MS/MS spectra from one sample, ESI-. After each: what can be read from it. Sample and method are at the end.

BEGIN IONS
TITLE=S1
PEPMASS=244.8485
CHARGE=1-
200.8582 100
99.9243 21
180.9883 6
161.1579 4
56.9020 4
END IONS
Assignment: Reads as inorganic or metal-containing ion. A better scan would help confirm this. RT = 157 s Energy setting: 21.5.

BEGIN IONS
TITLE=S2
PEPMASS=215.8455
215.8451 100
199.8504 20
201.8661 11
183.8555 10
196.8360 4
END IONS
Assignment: Reads as inorganic or metal-containing ion. RT = 158 s Energy setting: 21.5.

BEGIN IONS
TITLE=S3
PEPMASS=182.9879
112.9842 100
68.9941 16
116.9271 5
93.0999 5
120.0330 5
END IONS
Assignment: Reads as inorganic or metal-containing ion. A better scan would help confirm this. RT = 158 s Energy setting: 21.5.

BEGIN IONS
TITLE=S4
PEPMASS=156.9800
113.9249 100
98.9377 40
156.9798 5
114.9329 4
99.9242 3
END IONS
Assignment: Reads as inorganic or metal-containing ion. RT = 158 s Energy setting: 21.5.

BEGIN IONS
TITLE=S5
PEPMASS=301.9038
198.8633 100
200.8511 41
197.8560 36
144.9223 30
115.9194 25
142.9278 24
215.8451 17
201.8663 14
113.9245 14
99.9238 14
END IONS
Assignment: Reads as inorganic or metal-containing ion. RT = 158 s Energy setting: 21.5.

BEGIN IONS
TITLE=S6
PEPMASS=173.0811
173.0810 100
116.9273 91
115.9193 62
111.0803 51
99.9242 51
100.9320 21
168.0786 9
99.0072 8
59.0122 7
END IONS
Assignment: Reads as inorganic or metal-containing ion. RT = 158 s Energy setting: 21.5.

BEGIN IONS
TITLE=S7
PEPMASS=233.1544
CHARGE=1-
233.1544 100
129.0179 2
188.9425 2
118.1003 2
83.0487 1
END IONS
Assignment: Ion formula probably C15H21O2-. Possibly formed in the source. RT = 159 s Energy setting: 21.5.

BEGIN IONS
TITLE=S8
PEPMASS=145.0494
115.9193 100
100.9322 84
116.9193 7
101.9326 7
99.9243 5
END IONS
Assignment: Reads as inorganic or metal-containing ion. The spectrum may be mixed. RT = 159 s Energy setting: 21.5.

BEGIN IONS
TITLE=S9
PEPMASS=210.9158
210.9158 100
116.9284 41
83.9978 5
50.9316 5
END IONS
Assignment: Reads as inorganic or metal-containing ion. A better scan would help confirm this. RT = 159 s Energy setting: 21.5.

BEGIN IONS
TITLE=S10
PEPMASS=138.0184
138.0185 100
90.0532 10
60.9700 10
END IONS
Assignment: Reads as inorganic or metal-containing ion. A better scan would help confirm this. RT = 160 s Energy setting: 21.5.

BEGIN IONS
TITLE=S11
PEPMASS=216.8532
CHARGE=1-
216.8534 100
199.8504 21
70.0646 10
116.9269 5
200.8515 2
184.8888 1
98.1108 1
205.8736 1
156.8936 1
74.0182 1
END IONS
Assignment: Reads as inorganic or metal-containing ion. RT = 160 s Energy setting: 21.5.

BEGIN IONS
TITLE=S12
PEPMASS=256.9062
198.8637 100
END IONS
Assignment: Reads as inorganic or metal-containing ion. A better scan would help confirm this. RT = 160 s Energy setting: 21.5.

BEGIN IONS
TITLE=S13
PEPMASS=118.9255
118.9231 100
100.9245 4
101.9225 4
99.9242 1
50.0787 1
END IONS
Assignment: Reads as inorganic or metal-containing ion. RT = 160 s Energy setting: 21.5.

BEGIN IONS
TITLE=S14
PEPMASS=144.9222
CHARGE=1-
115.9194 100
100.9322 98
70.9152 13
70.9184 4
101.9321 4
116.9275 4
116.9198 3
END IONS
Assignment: Reads as inorganic or metal-containing ion. RT = 161 s Energy setting: 21.5.

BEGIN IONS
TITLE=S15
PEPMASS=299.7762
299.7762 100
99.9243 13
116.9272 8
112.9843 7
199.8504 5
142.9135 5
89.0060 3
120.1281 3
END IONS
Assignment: Reads as inorganic or metal-containing ion. RT = 161 s Energy setting: 21.5.

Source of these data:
Species: Solanum lycopersicum
Instrument: Thermo Q Exactive Plus Orbitrap
Extract: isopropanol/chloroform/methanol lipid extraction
Method: C30 reversed phase, negative mode
Material: roots
Treatment: hypoxia (48 h waterlogging)
Strain: Moneymaker
Sample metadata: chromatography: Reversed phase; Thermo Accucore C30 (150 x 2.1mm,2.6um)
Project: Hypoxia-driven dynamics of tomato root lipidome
